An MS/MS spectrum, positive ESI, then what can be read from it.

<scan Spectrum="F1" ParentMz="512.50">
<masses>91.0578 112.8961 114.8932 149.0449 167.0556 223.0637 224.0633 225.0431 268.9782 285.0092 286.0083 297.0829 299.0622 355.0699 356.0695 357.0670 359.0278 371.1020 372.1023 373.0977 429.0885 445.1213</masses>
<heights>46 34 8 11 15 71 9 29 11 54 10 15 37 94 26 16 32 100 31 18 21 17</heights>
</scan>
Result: Reads as siloxane background ion. (p = 0.95). tR 22.7 min.

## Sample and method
Source given for the study: Water
Material: river water passive sampler extract
Method: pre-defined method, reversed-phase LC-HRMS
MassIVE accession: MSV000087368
